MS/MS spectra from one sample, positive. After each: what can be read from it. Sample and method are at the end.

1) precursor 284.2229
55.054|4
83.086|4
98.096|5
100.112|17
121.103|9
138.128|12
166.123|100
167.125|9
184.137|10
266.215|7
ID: Ion C16H30NO3+, likely [M+H]+ of C16H29NO3; structure open. Confidence 0.77. RT 826 s.
Annotated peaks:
m/z 166.123 C10H16NO+
m/z 138.128 C9H16N+
m/z 100.112 C6H14N+
m/z 98.096 C6H12N+

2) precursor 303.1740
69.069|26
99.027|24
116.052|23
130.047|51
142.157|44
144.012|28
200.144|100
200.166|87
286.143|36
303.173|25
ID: Tentatively 2-[(2-octyl-1,3-thiazolidine-4-carbonyl)amino]acetic acid, CCCCCCCCC1NC(C(=O)NCC(=O)O)CS1 or a related isomer (C14H26N2O3S, [M+H]+). Confidence 0.69. RT 841 s.
Candidates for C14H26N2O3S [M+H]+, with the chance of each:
2-[(2-octyl-1,3-thiazolidine-4-carbonyl)amino]acetic acid, CCCCCCCCC1NC(C(=O)NCC(=O)O)CS1: 0.69
something else: 0.31
Annotated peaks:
m/z 303.173 C14H27N2O3S+ precursor
m/z 200.144 C14H18N+
m/z 144.012 C5H6NO2S+
m/z 116.052 C5H10NS+
m/z 99.027 C5H7S+
m/z 69.069 C5H9+

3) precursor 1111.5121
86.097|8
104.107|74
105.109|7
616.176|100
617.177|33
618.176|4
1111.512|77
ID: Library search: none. Formula: undetermined. Low-mass fragments fit 104.107 C5H14NO+, 86.097 C5H12N+. Often a marker: 104.107 (choline); isomers are possible. RT 842 s.

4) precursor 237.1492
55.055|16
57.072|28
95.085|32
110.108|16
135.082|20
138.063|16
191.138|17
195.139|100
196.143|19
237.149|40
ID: Best ion formula, uncertain: C14H21O3+. RT 846 s.

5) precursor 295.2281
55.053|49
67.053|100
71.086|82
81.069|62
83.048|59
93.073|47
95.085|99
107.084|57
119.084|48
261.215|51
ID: Ion formula C18H31O3+; adduct and structure open. This ion alone may not settle the call. RT 869 s.

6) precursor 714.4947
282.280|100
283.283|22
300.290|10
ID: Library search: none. Formula candidates: C42H68NO8+ (score 0.26, explains 58%). RT 873 s.

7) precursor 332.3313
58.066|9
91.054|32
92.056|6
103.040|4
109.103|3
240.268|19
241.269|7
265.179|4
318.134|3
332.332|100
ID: Tentatively Benzyl-dimethyl-tetradecylammonium, CCCCCCCCCCCCCC[N+](C)(C)Cc1ccccc1 or a related isomer (C23H42N, [M]+). The call may need more than this one scan. Confidence 0.57. RT 921 s.
Candidates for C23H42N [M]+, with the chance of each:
Benzyl-dimethyl-tetradecylammonium, CCCCCCCCCCCCCC[N+](C)(C)Cc1ccccc1: 0.57
something else: 0.43
Annotated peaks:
m/z 332.332 C23H42N+ precursor
m/z 240.268 C16H34N+
m/z 91.054 C7H7+

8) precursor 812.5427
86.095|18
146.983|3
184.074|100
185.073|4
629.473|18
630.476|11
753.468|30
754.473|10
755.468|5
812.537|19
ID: Best ion formula, uncertain: C42H80NNaO10P+. Class: Glycerophospholipids. Confidence 0.62. RT 984 s.
Annotated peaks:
m/z 812.537 C42H80NNaO10P+ precursor
m/z 753.468 C39H71NaO10P+
m/z 86.095 C5H12N+

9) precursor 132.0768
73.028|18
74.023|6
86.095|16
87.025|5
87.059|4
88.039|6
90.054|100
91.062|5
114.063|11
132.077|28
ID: Likely Creatine, CN(CC(=O)O)C(=N)N (C4H9N3O2, [M+H]+). Confidence 0.86. RT 1060 s.
Candidates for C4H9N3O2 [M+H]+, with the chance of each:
Creatine, CN(CC(=O)O)C(=N)N: 0.86
something else: 0.14
Annotated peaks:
m/z 132.077 C4H10N3O2+ precursor
m/z 90.054 C3H8NO2+
m/z 88.039 C3H6NO2+
m/z 74.023 C2H4NO2+
m/z 73.028 C3H5O2+

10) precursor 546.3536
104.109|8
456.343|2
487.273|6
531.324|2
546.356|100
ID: Tentatively the lipid LPC 18:0 (C26H54NO7P, [M+Na]+). RT 1060 s.

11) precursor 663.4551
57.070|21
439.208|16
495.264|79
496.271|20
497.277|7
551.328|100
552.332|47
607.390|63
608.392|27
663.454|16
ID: [M+H]+ of C42H63O4P; probably Tris(2,4-di-tert-butylphenyl)phosphate, CC(C)(C)c1ccc(OP(=O)(Oc2ccc(C(C)(C)C)cc2C(C)(C)C)Oc2ccc(C(C)(C)C)cc2C(C)(C)C)c(C(C)(C)C)c1 or a near isomer. Confidence 0.73. RT 1122 s.
Candidates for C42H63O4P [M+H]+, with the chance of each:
Tris(2,4-di-tert-butylphenyl)phosphate, CC(C)(C)c1ccc(OP(=O)(Oc2ccc(C(C)(C)C)cc2C(C)(C)C)Oc2ccc(C(C)(C)C)cc2C(C)(C)C)c(C(C)(C)C)c1: 0.40
something else: 0.60
Annotated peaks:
m/z 663.454 C42H64O4P+ precursor
m/z 607.390 C38H56O4P+
m/z 551.328 C34H48O4P+
m/z 496.271 C30H41O4P+•
m/z 495.264 C30H40O4P+
m/z 57.070 C4H9+

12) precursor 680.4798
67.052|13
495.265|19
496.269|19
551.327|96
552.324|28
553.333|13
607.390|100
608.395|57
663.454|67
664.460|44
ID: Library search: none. Formula candidates: C44H62N3O3+ (score 0.20, explains 77%). Losses from the precursor: NH3 to 663.454. RT 1137 s.

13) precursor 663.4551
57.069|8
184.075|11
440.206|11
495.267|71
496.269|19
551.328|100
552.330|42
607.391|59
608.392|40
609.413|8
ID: [M+H]+ of C42H63O4P; probably Tris(2,4-di-tert-butylphenyl)phosphate, CC(C)(C)c1ccc(OP(=O)(Oc2ccc(C(C)(C)C)cc2C(C)(C)C)Oc2ccc(C(C)(C)C)cc2C(C)(C)C)c(C(C)(C)C)c1 or a near isomer. Class: Organic phosphoric acids and derivatives. Confidence 0.72. RT 1152 s.
Candidates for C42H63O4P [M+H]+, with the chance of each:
Tris(2,4-di-tert-butylphenyl)phosphate, CC(C)(C)c1ccc(OP(=O)(Oc2ccc(C(C)(C)C)cc2C(C)(C)C)Oc2ccc(C(C)(C)C)cc2C(C)(C)C)c(C(C)(C)C)c1: 0.40
something else: 0.60
Annotated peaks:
m/z 607.391 C38H56O4P+
m/z 551.328 C34H48O4P+
m/z 495.267 C30H40O4P+
m/z 57.069 C4H9+

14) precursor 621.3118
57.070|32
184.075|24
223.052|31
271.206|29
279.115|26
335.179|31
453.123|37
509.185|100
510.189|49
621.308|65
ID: Ion C33H51O7P2+, likely [M+H]+ of C33H50O7P2; structure open. This scan alone may not settle the call. Confidence 0.87. RT 1170 s.
Candidates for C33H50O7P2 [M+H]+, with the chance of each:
CC(C)(C)c1ccc(OP2OCC3(CO2)COP(=O)(Oc2ccc(C(C)(C)C)cc2C(C)(C)C)OC3)c(C(C)(C)C)c1: 0.10
CC(C)(C)c1ccc(OP2(=O)CC3(CO2)COP(=O)(Oc2ccc(C(C)(C)C)cc2C(C)(C)C)OC3)c(C(C)(C)C)c1 (in silico): 0.03
something else: 0.87
Annotated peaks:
m/z 621.308 C33H51O7P2+ precursor
m/z 509.185 C25H35O7P2+
m/z 453.123 C21H27O7P2+
m/z 335.179 C26H23+
m/z 271.206 C19H27O+
m/z 223.052 C11H12O3P+
m/z 57.070 C4H9+

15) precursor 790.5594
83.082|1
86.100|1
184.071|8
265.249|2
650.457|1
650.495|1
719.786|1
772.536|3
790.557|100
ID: Ion formula C42H81NO10P+; adduct and structure open. RT 1283 s.

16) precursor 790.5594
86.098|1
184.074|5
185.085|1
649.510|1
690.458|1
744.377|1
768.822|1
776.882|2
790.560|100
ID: Likely the lipid PC 34:2;O2 (C42H80NO10P, [M+H]+). RT 1344 s.

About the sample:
Sample origin: Homo sapiens
Acquired on: 6545 Q-TOF LC/MS
Material: lung cancer cell lysate
Strain: A549
Study: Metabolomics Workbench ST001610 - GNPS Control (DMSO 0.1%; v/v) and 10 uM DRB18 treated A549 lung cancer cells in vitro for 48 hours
